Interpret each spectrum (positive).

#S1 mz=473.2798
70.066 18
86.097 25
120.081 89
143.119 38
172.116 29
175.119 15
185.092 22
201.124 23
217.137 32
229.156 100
Ion C22H41N4O5S+, likely [M+H]+ of C22H40N4O5S; structure open. This scan alone may not settle the call. (p = 0.78). Retention 213 s.
Peak assignments: m/z 229.156 C11H21N2O3+; m/z 217.137 C10H21N2OS+; m/z 201.124 C9H17N2O3+; m/z 185.092 C8H13N2O3+; m/z 172.116 C9H18NS+; m/z 143.119 C7H15N2O+; m/z 86.097 C5H12N+; m/z 70.066 C4H8N+

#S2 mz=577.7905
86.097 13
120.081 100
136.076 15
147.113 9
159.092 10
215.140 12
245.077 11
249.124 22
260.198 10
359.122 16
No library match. No confident formula. Fragments with one fitting formula: 159.092 C10H11N2+, 86.097 C5H12N+. Retention 214 s.

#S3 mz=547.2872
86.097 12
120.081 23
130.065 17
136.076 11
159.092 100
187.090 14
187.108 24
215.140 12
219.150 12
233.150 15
Ion C26H39N6O7+, likely [M+H]+ of C26H38N6O7; structure open. (p = 0.81). Retention 215 s.
Peak assignments: m/z 219.150 C13H19N2O+; m/z 215.140 C10H19N2O3+; m/z 187.108 C8H15N2O3+; m/z 159.092 C10H11N2+; m/z 130.065 C9H8N+; m/z 86.097 C5H12N+

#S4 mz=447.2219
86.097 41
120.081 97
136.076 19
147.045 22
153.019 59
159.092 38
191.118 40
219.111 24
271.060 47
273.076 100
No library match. Formula candidates: C19H33N6NaO3P+, score 0.12. Fragments with one fitting formula: 159.092 C10H11N2+, 86.097 C5H12N+. Retention 215 s.

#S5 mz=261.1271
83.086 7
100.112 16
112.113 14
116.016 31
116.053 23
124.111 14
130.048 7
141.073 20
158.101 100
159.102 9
Likely 2-[(2-pentyl-1,3-thiazolidine-4-carbonyl)amino]acetic acid, CCCCCC1NC(C(=O)NCC(=O)O)CS1 or a close isomer (C11H20N2O3S, [M+H]+). Class: Carboxylic acids and derivatives. (p = 0.76). Retention 215 s.
Chance of each structure for C11H20N2O3S [M+H]+: 2-[(2-pentyl-1,3-thiazolidine-4-carbonyl)amino]acetic acid, CCCCCC1NC(C(=O)NCC(=O)O)CS1 0.76; not listed 0.24
Peak assignments: m/z 158.101 C8H16NS+ loss of C3H5NO3; m/z 141.073 C8H13S+ loss of C3H8N2O3; m/z 124.111 C8H14N+ loss of C3H7NO3S; m/z 116.053 C5H10NS+ loss of C6H11NO3; m/z 116.016 C4H6NOS+ loss of C7H15NO2; m/z 112.113 C7H14N+ loss of C4H7NO3S; m/z 100.112 C6H14N+ loss of C5H7NO3S; m/z 83.086 C6H11+ loss of C5H10N2O3S

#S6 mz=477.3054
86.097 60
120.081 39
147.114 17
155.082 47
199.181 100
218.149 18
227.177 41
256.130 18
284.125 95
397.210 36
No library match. No confident formula. Fragments with one fitting formula: 86.097 C5H12N+. Retention 216 s.

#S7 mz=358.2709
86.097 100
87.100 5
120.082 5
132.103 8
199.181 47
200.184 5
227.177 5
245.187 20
Ion C18H36N3O4+, likely [M+H]+ of C18H35N3O4; structure open. (p = 0.97). Retention 216 s.
Chance of each structure for C18H35N3O4 [M+H]+: Leu-leu-leu, CC(C)CC(N)C(=O)NC(CC(C)C)C(=O)NC(CC(C)C)C(=O)O 0.15; Ile-Ile-Ile, CCC(C)C(N)C(=O)NC(C(=O)NC(C(=O)O)C(C)CC)C(C)CC 0.04; not listed 0.81
Peak assignments: m/z 245.187 C12H25N2O3+ loss of C6H11NO; m/z 227.177 C12H23N2O2+ loss of C6H13NO2; m/z 199.181 C11H23N2O+ loss of C7H13NO3; m/z 86.097 C5H12N+

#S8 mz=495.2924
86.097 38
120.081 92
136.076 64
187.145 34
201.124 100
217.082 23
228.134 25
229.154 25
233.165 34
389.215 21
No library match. No confident formula. Fragments with one fitting formula: 86.097 C5H12N+. Retention 218 s.

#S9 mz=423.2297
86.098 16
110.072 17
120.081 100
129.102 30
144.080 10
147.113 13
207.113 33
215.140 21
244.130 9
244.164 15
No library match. No confident formula. Fragments with one fitting formula: 144.080 C10H10N+. Retention 218 s.

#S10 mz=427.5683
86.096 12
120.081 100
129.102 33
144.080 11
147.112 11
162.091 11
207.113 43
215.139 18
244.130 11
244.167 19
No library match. No confident formula. Fragments with one fitting formula: 144.080 C10H10N+, 86.096 C5H12N+. Retention 219 s.

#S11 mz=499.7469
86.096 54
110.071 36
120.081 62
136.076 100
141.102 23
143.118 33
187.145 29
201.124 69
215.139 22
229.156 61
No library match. No confident formula. Fragments with one fitting formula: 110.071 C5H8N3+, 86.096 C5H12N+. Retention 220 s.

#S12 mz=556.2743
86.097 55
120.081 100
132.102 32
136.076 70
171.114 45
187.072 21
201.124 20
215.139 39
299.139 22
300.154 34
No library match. No confident formula. Fragments with one fitting formula: 132.102 C6H14NO2+, 86.097 C5H12N+. Retention 221 s.

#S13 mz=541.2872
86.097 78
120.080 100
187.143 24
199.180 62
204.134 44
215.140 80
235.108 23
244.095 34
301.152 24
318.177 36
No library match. No confident formula. Fragments with one fitting formula: 86.097 C5H12N+. Retention 221 s.

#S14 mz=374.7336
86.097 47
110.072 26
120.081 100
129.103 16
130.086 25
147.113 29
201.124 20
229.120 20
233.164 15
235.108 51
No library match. No confident formula. Fragments with one fitting formula: 86.097 C5H12N+. Retention 222 s.

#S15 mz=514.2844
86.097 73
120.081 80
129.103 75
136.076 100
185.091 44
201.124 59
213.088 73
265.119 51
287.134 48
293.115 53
Ion formula probably C26H44NO7S+. This scan alone may not settle the call. Retention 223 s.

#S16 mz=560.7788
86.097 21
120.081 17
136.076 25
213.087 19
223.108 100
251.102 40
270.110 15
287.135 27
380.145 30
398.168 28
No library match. No confident formula. Fragments with one fitting formula: 86.097 C5H12N+. Retention 224 s.

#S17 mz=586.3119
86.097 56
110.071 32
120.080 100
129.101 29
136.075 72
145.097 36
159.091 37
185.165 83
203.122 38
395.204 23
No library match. No confident formula. Fragments with one fitting formula: 159.091 C10H11N2+, 145.097 C6H13N2O2+, 86.097 C5H12N+. Retention 224 s.

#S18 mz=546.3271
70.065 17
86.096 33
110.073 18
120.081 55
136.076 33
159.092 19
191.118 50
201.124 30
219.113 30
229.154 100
Ion C28H44N5O6+, likely [M+H]+ of C28H43N5O6; structure open. Class: Polypeptides. (p = 0.84). Retention 225 s.
Peak assignments: m/z 229.154 C11H21N2O3+; m/z 219.113 C12H15N2O2+; m/z 201.124 C9H17N2O3+; m/z 191.118 C11H15N2O+; m/z 159.092 C10H11N2+; m/z 86.096 C5H12N+; m/z 70.065 C4H8N+

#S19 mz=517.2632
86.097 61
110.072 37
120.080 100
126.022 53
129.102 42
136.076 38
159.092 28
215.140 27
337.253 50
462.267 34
Ion formula probably C21H37N6O9+. This spectrum alone may not be enough to confirm it. (p = 0.66). Retention 225 s.
Peak assignments: m/z 215.140 C10H19N2O3+; m/z 159.092 C10H11N2+; m/z 110.072 C5H8N3+; m/z 86.097 C5H12N+

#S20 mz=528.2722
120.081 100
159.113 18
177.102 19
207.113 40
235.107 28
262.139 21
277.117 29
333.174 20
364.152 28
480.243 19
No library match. No confident formula. Retention 226 s.

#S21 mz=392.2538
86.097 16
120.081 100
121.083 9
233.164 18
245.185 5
[M+H]+ of C21H33N3O4; a weak lead is Phe-Leu-Ile, CCC(C)C(NC(=O)C(CC(C)C)NC(=O)C(N)Cc1ccccc1)C(=O)O or something close to it. Class: Polypeptides. (p = 0.53). Retention 227 s.
Peak assignments: m/z 245.185 C12H25N2O3+ loss of C9H9NO; m/z 233.164 C14H21N2O+ loss of C7H13NO3; m/z 86.097 C5H12N+

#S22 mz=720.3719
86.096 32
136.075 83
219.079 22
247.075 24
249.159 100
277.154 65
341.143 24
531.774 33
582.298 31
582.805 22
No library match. No confident formula. Fragments with one fitting formula: 86.096 C5H12N+. Retention 228 s.

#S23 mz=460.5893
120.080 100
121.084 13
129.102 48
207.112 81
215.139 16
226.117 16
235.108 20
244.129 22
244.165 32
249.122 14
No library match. No confident formula. Retention 229 s.

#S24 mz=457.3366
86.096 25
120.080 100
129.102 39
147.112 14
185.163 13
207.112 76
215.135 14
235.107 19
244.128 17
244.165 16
Ion C23H45N4O5+, likely [M+H]+ of C23H44N4O5; structure open. This scan alone may not settle the call. (p = 0.70). Retention 230 s.
Peak assignments: m/z 244.165 C11H22N3O3+; m/z 244.128 C10H18N3O4+; m/z 235.107 C12H15N2O3+; m/z 207.112 C11H15N2O2+; m/z 86.096 C5H12N+

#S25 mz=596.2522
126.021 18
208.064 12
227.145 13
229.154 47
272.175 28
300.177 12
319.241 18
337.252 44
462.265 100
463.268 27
[M+H]+ of C26H45NO10S2; a weak lead is 3-Sulfocholyltaurine, CC(CCC(=O)NCCS(=O)(=O)O)C1CCC2C3C(O)CC4CC(OS(=O)(=O)O)CCC4(C)C3CC(O)C12C or something close to it. Class: Steroids and steroid derivatives. (p = 0.52). Retention 234 s.
Chance of each structure for C26H45NO10S2 [M+H]+: 3-Sulfocholyltaurine, CC(CCC(=O)NCCS(=O)(=O)O)C1CCC2C3C(O)CC4CC(OS(=O)(=O)O)CCC4(C)C3CC(O)C12C 0.40; CC(CCC(=O)NCCS(=O)(=O)O)C1CCC2C3C(OS(=O)(=O)O)CC4CC(O)CCC4(C)C3CC(O)C12C 0.13; CC(CCC(=O)NCCS(=O)(=O)O)C1CCC2C3C(OS(=O)(=O)O)C(O)C4CC(O)CCC4(C)C3CCC12C 0.06; not listed 0.41
Peak assignments: m/z 337.252 C24H33O+; m/z 319.241 C24H31+; m/z 272.175 C18H24O2+•; m/z 227.145 C13H23OS+; m/z 208.064 C7H14NO4S+; m/z 126.021 C2H8NO3S+

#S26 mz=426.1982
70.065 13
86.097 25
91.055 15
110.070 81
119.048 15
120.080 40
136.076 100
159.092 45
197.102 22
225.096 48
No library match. No confident formula. Fragments with one fitting formula: 91.055 C7H7+, 86.097 C5H12N+, 70.065 C4H8N+. Retention 234 s.

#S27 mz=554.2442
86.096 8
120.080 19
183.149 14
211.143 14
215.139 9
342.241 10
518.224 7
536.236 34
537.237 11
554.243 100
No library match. No confident formula. Losses from the precursor: 2 H2O to 518.224. Fragments with one fitting formula: 86.096 C5H12N+. Retention 243 s.

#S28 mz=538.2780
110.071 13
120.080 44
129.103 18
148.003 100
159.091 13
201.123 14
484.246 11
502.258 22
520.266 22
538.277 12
Ion C26H45NNaO7S+, likely [M+Na]+ of C26H45NO7S; structure open. This scan alone may not settle the call. (p = 0.76). Retention 243 s.
Chance of each structure for C26H45NO7S [M+Na]+: Taurocholic acid, CC(CCC(=O)NCCS(=O)(=O)O)C1CCC2C3C(O)CC4CC(O)CCC4(C)C3CC(O)C12C 0.06; taurohyocholic acid, CC(CCC(=O)NCCS(=O)(=O)O)C1CCC2C3C(O)C(O)C4CC(O)CCC4(C)C3CCC12C 0.04; not listed 0.90

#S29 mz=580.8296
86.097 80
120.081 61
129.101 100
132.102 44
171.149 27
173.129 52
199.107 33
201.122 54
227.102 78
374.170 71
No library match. No confident formula. Fragments with one fitting formula: 132.102 C6H14NO2+, 86.097 C5H12N+. Retention 244 s.

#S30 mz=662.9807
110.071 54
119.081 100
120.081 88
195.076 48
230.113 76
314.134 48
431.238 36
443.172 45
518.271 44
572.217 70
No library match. No confident formula. Fragments with one fitting formula: 119.081 C4H11N2O2+. Retention 244 s.

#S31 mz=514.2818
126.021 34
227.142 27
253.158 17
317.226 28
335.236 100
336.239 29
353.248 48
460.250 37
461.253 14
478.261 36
[M+H]+ of C26H43NO7S, probably 7-oxo-taurodeoxycholate, CC(CCC(=O)NCCS(=O)(=O)O)C1CCC2C3C(=O)CC4CC(O)CCC4(C)C3CC(O)C12C. Class: Steroids and steroid derivatives. (p = 0.70). Retention 245 s.
Chance of each structure for C26H43NO7S [M+H]+: 7-oxo-taurodeoxycholate, CC(CCC(=O)NCCS(=O)(=O)O)C1CCC2C3C(=O)CC4CC(O)CCC4(C)C3CC(O)C12C 0.70; not listed 0.30
Peak assignments: m/z 478.261 C26H40NO5S+ loss of 2 H2O; m/z 460.250 C26H38NO4S+ loss of 3 H2O; m/z 353.248 C24H33O2+ loss of C2H11NO5S; m/z 335.236 C24H31O+ loss of C2H13NO6S; m/z 317.226 C24H29+ loss of C2H15NO7S; m/z 253.158 C18H21O+; m/z 227.142 C16H19O+; m/z 126.021 C2H8NO3S+

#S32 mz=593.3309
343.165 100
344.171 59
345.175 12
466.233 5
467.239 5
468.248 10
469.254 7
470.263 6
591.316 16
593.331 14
Ion C33H45N4O6+, likely [M+H]+ of C33H44N4O6; structure open. Class: Tetrapyrroles and derivatives. (p = 0.88). Retention 250 s.
Chance of each structure for C33H44N4O6 [M+H]+: CCC1=C(C)C(=O)NC1CC1=NC(=Cc2[nH]c(CC3NC(=O)C(CC)C3C)c(C)c2CCC(=O)O)C(CCC(=O)O)=C1C (in silico) 0.12; CCC=C(C)C(Cc1[nH]c(C=C2N=C(CC3NC(=O)C(C)=C3CC)C(C)=C2CCC(=O)O)c(CCC(=O)O)c1C)NC=O 0.04; not listed 0.84
Peak assignments: m/z 593.331 C33H45N4O6+ precursor; m/z 470.263 C26H36N3O5+ loss of C7H9NO; m/z 468.248 C26H34N3O5+ loss of C7H11NO; m/z 466.233 C26H32N3O5+ loss of C7H13NO; m/z 343.165 C19H23N2O4+

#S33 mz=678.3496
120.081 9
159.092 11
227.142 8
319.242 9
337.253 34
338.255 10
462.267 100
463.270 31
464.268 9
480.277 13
[M+H]+ of C32H55NO12S; a weak lead is CC(CCC(=O)NCCS(=O)(=O)O)C1CCC2C3C(O)CC4CC(OC5OC(CO)C(O)C(O)C5O)CCC4(C)C3CC(O)C12C or something close to it. Class: Steroids and steroid derivatives. (p = 0.52). Retention 251 s.
Chance of each structure for C32H55NO12S [M+H]+: CC(CCC(=O)NCCS(=O)(=O)O)C1CCC2C3C(O)CC4CC(OC5OC(CO)C(O)C(O)C5O)CCC4(C)C3CC(O)C12C 0.43; not listed 0.57
Peak assignments: m/z 464.268 C22H42NO7S+; m/z 462.267 C22H40NO9+; m/z 337.253 C24H33O+; m/z 319.242 C24H31+; m/z 227.142 C16H19O+

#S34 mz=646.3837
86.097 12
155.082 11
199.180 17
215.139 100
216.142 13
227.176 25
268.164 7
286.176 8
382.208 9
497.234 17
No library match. No confident formula. Fragments with one fitting formula: 86.097 C5H12N+. Retention 252 s.

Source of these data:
Source: Mus musculus
MS platform: impact
Method: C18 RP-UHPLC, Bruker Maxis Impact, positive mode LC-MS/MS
